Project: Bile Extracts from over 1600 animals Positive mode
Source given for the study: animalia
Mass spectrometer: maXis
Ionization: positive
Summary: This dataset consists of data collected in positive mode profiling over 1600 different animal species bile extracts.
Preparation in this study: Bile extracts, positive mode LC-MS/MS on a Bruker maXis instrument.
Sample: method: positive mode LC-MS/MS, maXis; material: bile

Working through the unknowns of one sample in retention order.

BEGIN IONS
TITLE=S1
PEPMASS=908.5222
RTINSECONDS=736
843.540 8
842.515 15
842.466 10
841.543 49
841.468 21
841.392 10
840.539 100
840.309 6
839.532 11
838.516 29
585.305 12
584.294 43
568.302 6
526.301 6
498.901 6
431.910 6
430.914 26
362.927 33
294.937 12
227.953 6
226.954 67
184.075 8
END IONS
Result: Ion formula probably C47H81NaO13P+. What was isolated is the M+1 isotope of that ion.

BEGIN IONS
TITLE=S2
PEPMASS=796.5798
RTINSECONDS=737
528.322 5
506.305 10
505.312 35
504.311 100 C25H47NO7P+
380.302 12
379.294 37 C20H44O4P+
320.867 5
269.188 5
255.211 6 C19H27+
253.198 7
251.184 4 C12H27O5+
250.112 14
241.199 10
227.179 11 C17H23+
226.953 9
213.165 4 C16H21+
199.150 5
184.075 14
171.121 5
159.119 5
145.106 11
126.022 13
END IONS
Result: Ion formula probably C45H83NO8P+.

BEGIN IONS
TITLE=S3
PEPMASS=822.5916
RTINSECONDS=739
568.308 5
562.303 4
528.302 10
527.283 6
526.289 9 C27H45NO7P+
506.322 13
505.316 28
504.312 100 C25H47NO7P+
380.303 12
379.300 32
281.231 4
269.189 5
255.204 4
253.193 7
250.116 9
241.196 10 C18H25+
227.184 4
184.078 10
173.135 4
148.007 14
145.106 8
126.025 13
END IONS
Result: Ion formula probably C47H85NO8P+.

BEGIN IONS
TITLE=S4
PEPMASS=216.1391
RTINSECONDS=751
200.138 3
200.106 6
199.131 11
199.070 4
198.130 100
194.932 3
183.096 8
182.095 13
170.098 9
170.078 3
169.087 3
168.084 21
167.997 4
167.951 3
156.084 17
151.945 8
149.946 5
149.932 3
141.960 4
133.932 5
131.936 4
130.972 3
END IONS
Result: Precursor loses H2O to 198.130. Tentative formulas, best first: C11H22NOS+ (score 0.50, explains 38%). The first would be C11H21NOS as [M+H]+. Under C11H22NOS+: assigned ions: 198.130 C11H20NS+, 170.098 C9H16NS+, 168.084 C9H14NS+, 156.084 C8H14NS+.

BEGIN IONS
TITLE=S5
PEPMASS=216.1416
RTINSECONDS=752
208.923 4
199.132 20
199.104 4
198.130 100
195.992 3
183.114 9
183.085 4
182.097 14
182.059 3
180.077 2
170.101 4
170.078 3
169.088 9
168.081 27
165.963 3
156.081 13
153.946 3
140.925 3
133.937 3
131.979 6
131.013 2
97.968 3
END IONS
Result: Precursor loses H2O to 198.130. Tentative formulas, best first: C11H22NOS+ (score 0.30, explains 25%).

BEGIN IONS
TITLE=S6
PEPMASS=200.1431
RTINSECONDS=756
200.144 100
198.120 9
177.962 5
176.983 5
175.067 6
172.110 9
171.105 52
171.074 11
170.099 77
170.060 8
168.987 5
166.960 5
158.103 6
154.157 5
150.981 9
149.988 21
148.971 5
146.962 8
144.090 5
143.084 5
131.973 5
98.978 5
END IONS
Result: Ion formula C14H18N+; adduct and structure open. This scan alone may not settle the call.

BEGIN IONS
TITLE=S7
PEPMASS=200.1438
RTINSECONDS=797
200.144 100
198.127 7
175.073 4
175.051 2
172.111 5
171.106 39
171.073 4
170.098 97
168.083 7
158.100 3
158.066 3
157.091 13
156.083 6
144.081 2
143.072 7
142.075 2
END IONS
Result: Ion formula C14H18N+; adduct and structure open. This scan alone may not settle the call. Some main peaks are unassigned, so the spectrum may be mixed.

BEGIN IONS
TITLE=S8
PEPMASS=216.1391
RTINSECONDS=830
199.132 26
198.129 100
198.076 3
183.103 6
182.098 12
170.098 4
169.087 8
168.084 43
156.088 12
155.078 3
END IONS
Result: Precursor loses H2O to 198.129. Tentative formulas, best first: C11H22NOS+ (score 0.68, explains 45%). The first would be C11H21NOS as [M+H]+. Under C11H22NOS+: assigned ions: 198.129 C11H20NS+, 182.098 C10H16NS+, 168.084 C9H14NS+.

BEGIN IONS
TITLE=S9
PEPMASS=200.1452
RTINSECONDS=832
200.143 100 C14H18N+ (precursor)
198.128 16
182.105 6
175.063 7
174.979 5
172.105 4
171.106 56
171.047 4
170.097 95 C12H12N+ (loss of C2H6)
169.084 5
168.084 11
168.062 4
158.096 8
158.063 5
157.090 21
156.033 3
142.064 4 C10H8N+ (loss of C4H10)
112.073 5
END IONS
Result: C14H18N+; most likely C14H17N as [M+H]+. No structure assigned. Estimated probability 0.87.
